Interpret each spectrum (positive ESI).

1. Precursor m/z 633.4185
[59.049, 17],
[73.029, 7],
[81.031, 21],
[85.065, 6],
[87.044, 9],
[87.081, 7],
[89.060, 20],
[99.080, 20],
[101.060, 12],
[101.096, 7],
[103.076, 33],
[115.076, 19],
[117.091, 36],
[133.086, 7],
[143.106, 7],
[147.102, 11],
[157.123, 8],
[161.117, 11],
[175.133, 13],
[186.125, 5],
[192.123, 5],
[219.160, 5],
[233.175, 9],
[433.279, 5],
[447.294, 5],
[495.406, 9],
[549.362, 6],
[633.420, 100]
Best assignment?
By mass alone: 157.123 C9H17O2+, 147.102 C7H15O3+, 117.091 C6H13O2+, 115.076 C6H11O2+, 103.076 C5H11O2+, 101.096 C6H13O+, 101.060 C5H9O2+, 99.080 C6H11O+, 89.060 C4H9O2+, 87.081 C5H11O+, 87.044 C4H7O2+, 85.065 C5H9O+, 73.029 C3H5O2+, 59.049 C3H7O+. Often a marker: 89.060 (polyethylene glycol unit); isomers are possible. RT = 30.9 min

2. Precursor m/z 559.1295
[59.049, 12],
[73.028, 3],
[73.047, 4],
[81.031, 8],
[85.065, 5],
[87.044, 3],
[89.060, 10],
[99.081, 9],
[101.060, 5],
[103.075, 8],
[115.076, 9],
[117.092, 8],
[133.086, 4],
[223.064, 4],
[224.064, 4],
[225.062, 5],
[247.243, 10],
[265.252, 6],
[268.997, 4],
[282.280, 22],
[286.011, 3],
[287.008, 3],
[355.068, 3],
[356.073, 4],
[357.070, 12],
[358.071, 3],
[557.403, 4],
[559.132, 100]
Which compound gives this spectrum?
By mass alone: 117.092 C6H13O2+, 115.076 C6H11O2+, 103.075 C5H11O2+, 101.060 C5H9O2+, 99.081 C6H11O+, 89.060 C4H9O2+, 87.044 C4H7O2+, 85.065 C5H9O+, 59.049 C3H7O+. Often a marker: 89.060 (polyethylene glycol unit); isomers are possible. RT = 30.9 min

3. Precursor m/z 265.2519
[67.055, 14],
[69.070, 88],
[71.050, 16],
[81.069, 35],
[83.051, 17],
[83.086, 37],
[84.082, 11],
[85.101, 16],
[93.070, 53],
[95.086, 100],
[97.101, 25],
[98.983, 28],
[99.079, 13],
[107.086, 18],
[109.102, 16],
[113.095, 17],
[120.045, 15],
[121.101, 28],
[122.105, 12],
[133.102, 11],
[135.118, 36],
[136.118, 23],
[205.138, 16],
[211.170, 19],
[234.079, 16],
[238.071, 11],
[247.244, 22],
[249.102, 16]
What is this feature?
By mass alone: 135.118 C10H15+, 121.101 C9H13+, 107.086 C8H11+, 95.086 C7H11+, 93.070 C7H9+, 85.101 C6H13+, 83.086 C6H11+, 69.070 C5H9+, 67.055 C5H7+. RT = 30.9 min

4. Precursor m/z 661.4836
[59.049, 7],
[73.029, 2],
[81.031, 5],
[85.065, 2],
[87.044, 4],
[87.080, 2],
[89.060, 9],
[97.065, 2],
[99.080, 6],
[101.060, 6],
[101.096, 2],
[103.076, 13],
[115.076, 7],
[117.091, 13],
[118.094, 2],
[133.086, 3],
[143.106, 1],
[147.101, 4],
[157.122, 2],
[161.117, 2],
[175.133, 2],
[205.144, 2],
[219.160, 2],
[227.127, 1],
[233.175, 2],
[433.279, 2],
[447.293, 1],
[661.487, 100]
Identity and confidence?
By mass alone: 133.086 C6H13O3+, 117.091 C6H13O2+, 115.076 C6H11O2+, 103.076 C5H11O2+, 101.096 C6H13O+, 101.060 C5H9O2+, 99.080 C6H11O+, 97.065 C6H9O+, 89.060 C4H9O2+, 87.080 C5H11O+, 87.044 C4H7O2+, 85.065 C5H9O+, 73.029 C3H5O2+, 59.049 C3H7O+. Often a marker: 133.086 (polyethylene glycol unit), 89.060 (polyethylene glycol unit); isomers are possible. RT = 31.0 min

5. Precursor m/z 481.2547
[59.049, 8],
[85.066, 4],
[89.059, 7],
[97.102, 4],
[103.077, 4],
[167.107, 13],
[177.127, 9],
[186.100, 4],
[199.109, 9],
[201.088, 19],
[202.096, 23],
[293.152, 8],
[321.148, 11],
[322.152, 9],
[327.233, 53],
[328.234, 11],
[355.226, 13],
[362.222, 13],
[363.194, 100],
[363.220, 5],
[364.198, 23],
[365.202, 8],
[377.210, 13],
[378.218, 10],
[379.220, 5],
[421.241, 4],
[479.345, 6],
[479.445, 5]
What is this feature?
By mass alone: 89.059 C4H9O2+, 59.049 C3H7O+. RT = 31.0 min

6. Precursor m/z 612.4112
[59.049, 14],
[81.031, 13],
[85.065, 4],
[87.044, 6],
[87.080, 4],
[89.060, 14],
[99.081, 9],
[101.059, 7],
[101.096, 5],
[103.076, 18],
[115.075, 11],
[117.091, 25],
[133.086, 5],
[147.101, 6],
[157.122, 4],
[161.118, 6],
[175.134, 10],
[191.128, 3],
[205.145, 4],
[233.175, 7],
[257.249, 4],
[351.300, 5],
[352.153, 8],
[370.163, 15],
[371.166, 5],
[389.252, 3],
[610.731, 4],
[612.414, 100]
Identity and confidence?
By mass alone: 161.118 C8H17O3+, 133.086 C6H13O3+, 117.091 C6H13O2+, 103.076 C5H11O2+, 99.081 C6H11O+, 89.060 C4H9O2+, 87.044 C4H7O2+, 85.065 C5H9O+, 59.049 C3H7O+. Often a marker: 133.086 (polyethylene glycol unit), 89.060 (polyethylene glycol unit); isomers are possible. Candidate ion formulas, none certain: C33H58NO9+ 0.17. RT = 31.2 min

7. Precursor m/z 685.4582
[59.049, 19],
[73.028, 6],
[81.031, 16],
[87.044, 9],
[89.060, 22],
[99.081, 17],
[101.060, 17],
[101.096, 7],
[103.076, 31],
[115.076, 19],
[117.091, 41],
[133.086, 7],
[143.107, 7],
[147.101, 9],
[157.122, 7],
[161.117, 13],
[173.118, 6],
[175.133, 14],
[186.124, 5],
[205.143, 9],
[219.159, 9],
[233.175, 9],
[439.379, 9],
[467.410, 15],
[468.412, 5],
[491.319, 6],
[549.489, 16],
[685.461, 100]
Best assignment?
By mass alone: 173.118 C9H17O3+, 161.117 C8H17O3+, 157.122 C9H17O2+, 143.107 C8H15O2+, 133.086 C6H13O3+, 117.091 C6H13O2+, 115.076 C6H11O2+, 103.076 C5H11O2+, 101.096 C6H13O+, 101.060 C5H9O2+, 99.081 C6H11O+, 89.060 C4H9O2+, 87.044 C4H7O2+, 73.028 C3H5O2+, 59.049 C3H7O+. Often a marker: 133.086 (polyethylene glycol unit), 89.060 (polyethylene glycol unit); isomers are possible. RT = 31.2 min

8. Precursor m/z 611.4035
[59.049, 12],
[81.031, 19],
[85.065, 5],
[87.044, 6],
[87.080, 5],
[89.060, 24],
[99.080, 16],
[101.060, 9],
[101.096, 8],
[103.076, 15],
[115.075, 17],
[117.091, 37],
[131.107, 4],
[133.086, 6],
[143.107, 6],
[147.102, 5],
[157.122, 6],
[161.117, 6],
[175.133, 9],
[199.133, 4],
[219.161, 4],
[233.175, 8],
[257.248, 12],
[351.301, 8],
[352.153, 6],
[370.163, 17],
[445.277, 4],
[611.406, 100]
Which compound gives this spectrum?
By mass alone: 147.102 C7H15O3+, 133.086 C6H13O3+, 131.107 C7H15O2+, 117.091 C6H13O2+, 115.075 C6H11O2+, 103.076 C5H11O2+, 101.096 C6H13O+, 101.060 C5H9O2+, 99.080 C6H11O+, 89.060 C4H9O2+, 87.044 C4H7O2+, 59.049 C3H7O+. Often a marker: 133.086 (polyethylene glycol unit), 89.060 (polyethylene glycol unit); isomers are possible. RT = 31.3 min

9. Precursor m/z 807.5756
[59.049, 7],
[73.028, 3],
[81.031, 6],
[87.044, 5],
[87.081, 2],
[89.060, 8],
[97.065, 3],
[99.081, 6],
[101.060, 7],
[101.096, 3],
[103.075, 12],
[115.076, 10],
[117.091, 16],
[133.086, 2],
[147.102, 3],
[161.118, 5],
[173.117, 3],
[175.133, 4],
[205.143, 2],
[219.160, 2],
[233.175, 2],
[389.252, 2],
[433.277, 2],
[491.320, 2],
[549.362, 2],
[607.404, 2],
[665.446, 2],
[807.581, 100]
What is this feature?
By mass alone: 161.118 C8H17O3+, 147.102 C7H15O3+, 117.091 C6H13O2+, 115.076 C6H11O2+, 103.075 C5H11O2+, 101.096 C6H13O+, 101.060 C5H9O2+, 99.081 C6H11O+, 97.065 C6H9O+, 89.060 C4H9O2+, 87.081 C5H11O+, 87.044 C4H7O2+, 73.028 C3H5O2+, 59.049 C3H7O+. Often a marker: 89.060 (polyethylene glycol unit); isomers are possible. RT = 31.6 min

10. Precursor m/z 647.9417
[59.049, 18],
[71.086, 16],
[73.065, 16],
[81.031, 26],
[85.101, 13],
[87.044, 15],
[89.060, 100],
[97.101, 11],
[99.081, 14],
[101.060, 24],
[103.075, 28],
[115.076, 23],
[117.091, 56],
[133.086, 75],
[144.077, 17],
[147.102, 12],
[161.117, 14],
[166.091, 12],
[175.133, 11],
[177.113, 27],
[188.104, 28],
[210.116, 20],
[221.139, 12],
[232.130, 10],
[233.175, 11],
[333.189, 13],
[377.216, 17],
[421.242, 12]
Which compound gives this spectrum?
By mass alone: 147.102 C7H15O3+, 144.077 C5H10N3O2+, 133.086 C6H13O3+, 117.091 C6H13O2+, 115.076 C6H11O2+, 103.075 C5H11O2+, 101.060 C5H9O2+, 99.081 C6H11O+, 97.101 C7H13+, 89.060 C4H9O2+, 87.044 C4H7O2+, 85.101 C6H13+, 73.065 C4H9O+, 71.086 C5H11+, 59.049 C3H7O+. Often a marker: 133.086 (polyethylene glycol unit), 89.060 (polyethylene glycol unit); isomers are possible. RT = 31.7 min

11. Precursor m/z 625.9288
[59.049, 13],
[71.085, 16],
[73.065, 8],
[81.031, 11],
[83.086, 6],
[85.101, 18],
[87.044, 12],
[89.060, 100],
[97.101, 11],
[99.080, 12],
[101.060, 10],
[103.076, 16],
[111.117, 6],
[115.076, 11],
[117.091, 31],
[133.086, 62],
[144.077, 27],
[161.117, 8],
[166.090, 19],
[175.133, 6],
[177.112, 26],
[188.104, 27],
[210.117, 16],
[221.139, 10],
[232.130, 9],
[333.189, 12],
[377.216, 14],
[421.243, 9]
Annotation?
By mass alone: 161.117 C8H17O3+, 144.077 C5H10N3O2+, 133.086 C6H13O3+, 117.091 C6H13O2+, 115.076 C6H11O2+, 111.117 C8H15+, 103.076 C5H11O2+, 101.060 C5H9O2+, 97.101 C7H13+, 89.060 C4H9O2+, 87.044 C4H7O2+, 85.101 C6H13+, 83.086 C6H11+, 73.065 C4H9O+, 71.085 C5H11+, 59.049 C3H7O+. Often a marker: 133.086 (polyethylene glycol unit), 89.060 (polyethylene glycol unit); isomers are possible. RT = 31.8 min

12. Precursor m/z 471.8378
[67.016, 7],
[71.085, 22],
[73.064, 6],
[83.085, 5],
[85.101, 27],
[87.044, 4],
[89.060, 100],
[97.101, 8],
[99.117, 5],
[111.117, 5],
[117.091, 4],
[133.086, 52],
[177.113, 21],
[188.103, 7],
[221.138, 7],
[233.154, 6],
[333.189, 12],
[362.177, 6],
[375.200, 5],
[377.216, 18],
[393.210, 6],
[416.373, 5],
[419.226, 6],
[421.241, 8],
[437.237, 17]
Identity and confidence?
By mass alone: 133.086 C6H13O3+, 111.117 C8H15+, 97.101 C7H13+, 89.060 C4H9O2+, 85.101 C6H13+, 83.085 C6H11+, 71.085 C5H11+. Often a marker: 133.086 (polyethylene glycol unit), 89.060 (polyethylene glycol unit); isomers are possible. RT = 32.5 min

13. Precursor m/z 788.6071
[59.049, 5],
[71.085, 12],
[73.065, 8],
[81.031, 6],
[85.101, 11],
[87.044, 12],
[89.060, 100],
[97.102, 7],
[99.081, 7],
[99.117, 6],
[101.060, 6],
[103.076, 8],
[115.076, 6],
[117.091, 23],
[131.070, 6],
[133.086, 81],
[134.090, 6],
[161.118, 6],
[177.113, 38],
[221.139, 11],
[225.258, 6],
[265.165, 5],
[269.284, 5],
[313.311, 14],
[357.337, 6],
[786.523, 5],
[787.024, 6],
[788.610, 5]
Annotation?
Tentatively CCCCCCCCCCCCCCCCOCCOCCOCCOCCOCCOCCOCCOCCOCCOCCOCCOCCO or a related isomer (C40H82O13, [M+NH4]+). Likely class: Organooxygen compounds. RT = 32.7 min.
Annotated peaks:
59.049: C3H7O+
71.085: C5H11+
73.065: C4H9O+
85.101: C6H13+
87.044: C4H7O2+
89.060: C4H9O2+
97.102: C7H13+
99.081: C6H11O+
99.117: C7H15+
101.060: C5H9O2+
103.076: C5H11O2+
115.076: C6H11O2+
117.091: C6H13O2+
131.070: C6H11O3+
133.086: C6H13O3+
161.118: C8H17O3+
177.113: C8H17O4+
221.139: C10H21O5+
225.258: C16H33+
265.165: C12H25O6+
269.284: C18H37O+
313.311: C20H41O2+
357.337: C22H45O3+
788.610: C40H86NO13+ precursor
Structure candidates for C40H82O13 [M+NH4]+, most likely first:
CCCCCCCCCCCCCCCCOCCOCCOCCOCCOCCOCCOCCOCCOCCOCCOCCOCCO (0.38)
CCCCCCCCC(CCCCCC)COCCOCCOCCOCCOCCOCCOCCOCCOCCOCCOCCOCCO (0.05)
CCCCCCCCCCCCC(CC)COCCOCCOCCOCCOCCOCCOCCOCCOCCOCCOCCOCCO (0.04)
something else (0.53)

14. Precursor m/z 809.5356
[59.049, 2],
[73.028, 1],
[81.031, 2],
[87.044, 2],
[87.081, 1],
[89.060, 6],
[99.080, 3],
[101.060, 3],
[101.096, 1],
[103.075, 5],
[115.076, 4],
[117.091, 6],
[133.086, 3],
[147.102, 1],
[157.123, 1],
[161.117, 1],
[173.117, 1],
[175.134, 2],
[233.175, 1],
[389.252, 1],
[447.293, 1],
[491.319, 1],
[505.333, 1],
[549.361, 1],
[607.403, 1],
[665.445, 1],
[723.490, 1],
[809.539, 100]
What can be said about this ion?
Likely formula C40H82O13 ([M+K]+, ion C40H82KO13+). This ion alone may not settle the call. RT = 32.7 min.
Annotated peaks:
59.049: C3H7O+
73.028: C3H5O2+
87.044: C4H7O2+
87.081: C5H11O+
89.060: C4H9O2+
99.080: C6H11O+
101.060: C5H9O2+
101.096: C6H13O+
103.075: C5H11O2+
115.076: C6H11O2+
117.091: C6H13O2+
133.086: C6H13O3+
147.102: C7H15O3+
157.123: C9H17O2+
161.117: C8H17O3+
173.117: C9H17O3+
175.134: C9H19O3+
233.175: C12H25O4+
809.539: C40H82KO13+ precursor

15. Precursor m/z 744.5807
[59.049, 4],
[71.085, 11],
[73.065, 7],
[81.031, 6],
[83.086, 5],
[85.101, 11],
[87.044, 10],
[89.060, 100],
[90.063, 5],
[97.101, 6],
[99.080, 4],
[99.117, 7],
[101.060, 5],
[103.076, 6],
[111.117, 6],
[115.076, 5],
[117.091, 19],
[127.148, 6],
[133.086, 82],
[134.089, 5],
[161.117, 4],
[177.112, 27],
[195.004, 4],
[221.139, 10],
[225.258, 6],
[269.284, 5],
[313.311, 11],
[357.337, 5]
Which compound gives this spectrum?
Tentatively CCCCCCCCCCCCCCCCOCCOCCOCCOCCOCCOCCOCCOCCOCCOCCOCCO or a related isomer (C38H78O12, [M+NH4]+). Likely class: Organooxygen compounds. RT = 32.9 min.
Annotated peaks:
59.049: C3H7O+
71.085: C5H11+
73.065: C4H9O+
83.086: C6H11+
85.101: C6H13+
87.044: C4H7O2+
89.060: C4H9O2+
97.101: C7H13+
99.080: C6H11O+
99.117: C7H15+
101.060: C5H9O2+
103.076: C5H11O2+
111.117: C8H15+
115.076: C6H11O2+
117.091: C6H13O2+
127.148: C9H19+
133.086: C6H13O3+
161.117: C8H17O3+
177.112: C8H17O4+
221.139: C10H21O5+
225.258: C16H33+
269.284: C18H37O+
313.311: C20H41O2+
357.337: C22H45O3+
Structure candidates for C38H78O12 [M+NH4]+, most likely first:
CCCCCCCCCCCCCCCCOCCOCCOCCOCCOCCOCCOCCOCCOCCOCCOCCO (0.59)
something else (0.41)

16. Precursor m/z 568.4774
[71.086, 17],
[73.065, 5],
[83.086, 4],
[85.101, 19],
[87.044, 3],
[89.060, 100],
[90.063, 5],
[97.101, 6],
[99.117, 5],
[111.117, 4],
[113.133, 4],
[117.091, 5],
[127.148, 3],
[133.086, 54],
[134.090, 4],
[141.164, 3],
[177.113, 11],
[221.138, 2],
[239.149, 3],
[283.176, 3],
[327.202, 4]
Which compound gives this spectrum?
Tentatively CCCCCCCCCCCCCCCCOCCOCCOCCOCCOCCOCCOCCO or a related isomer (C30H62O8, [M+NH4]+). Likely class: Organooxygen compounds. RT = 33.2 min.
Annotated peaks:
71.086: C5H11+
73.065: C4H9O+
85.101: C6H13+
97.101: C7H13+
99.117: C7H15+
113.133: C8H17+
117.091: C6H13O2+
327.202: C14H31O8+
Structure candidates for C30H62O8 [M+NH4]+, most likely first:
CCCCCCCCCCCCCCCCOCCOCCOCCOCCOCCOCCOCCO (0.68)
something else (0.32)

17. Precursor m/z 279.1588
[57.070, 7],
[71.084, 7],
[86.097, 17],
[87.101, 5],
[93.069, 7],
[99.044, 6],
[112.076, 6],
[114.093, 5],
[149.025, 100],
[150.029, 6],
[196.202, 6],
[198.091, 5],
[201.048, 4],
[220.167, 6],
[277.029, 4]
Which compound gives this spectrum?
By mass alone: 112.076 C6H10NO+, 57.070 C4H9+. RT = 33.7 min

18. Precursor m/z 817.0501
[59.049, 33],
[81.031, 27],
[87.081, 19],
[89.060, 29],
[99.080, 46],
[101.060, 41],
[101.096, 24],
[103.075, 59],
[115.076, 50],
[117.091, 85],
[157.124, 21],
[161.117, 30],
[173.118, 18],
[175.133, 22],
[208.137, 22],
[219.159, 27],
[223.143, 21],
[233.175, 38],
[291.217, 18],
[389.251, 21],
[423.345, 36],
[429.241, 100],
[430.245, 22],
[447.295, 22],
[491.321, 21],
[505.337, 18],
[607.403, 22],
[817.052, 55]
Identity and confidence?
By mass alone: 173.118 C9H17O3+, 161.117 C8H17O3+, 117.091 C6H13O2+, 115.076 C6H11O2+, 103.075 C5H11O2+, 101.096 C6H13O+, 101.060 C5H9O2+, 99.080 C6H11O+, 89.060 C4H9O2+, 87.081 C5H11O+, 59.049 C3H7O+. Often a marker: 89.060 (polyethylene glycol unit); isomers are possible. RT = 33.8 min

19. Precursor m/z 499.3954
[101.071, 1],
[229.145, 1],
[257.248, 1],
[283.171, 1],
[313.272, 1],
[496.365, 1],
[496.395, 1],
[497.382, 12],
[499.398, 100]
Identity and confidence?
By mass alone: 101.071 C4H9N2O+. Candidate ion formulas, none certain: C25H51N6O4+ 0.10. RT = 34.0 min

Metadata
Organism: Streptomyces
Instrument: maXis
Study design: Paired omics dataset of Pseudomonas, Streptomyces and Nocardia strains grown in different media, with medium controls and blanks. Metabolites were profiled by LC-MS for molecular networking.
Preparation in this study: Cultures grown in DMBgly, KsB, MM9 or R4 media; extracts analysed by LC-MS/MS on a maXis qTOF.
Strain: DH12
Medium: R4
Study: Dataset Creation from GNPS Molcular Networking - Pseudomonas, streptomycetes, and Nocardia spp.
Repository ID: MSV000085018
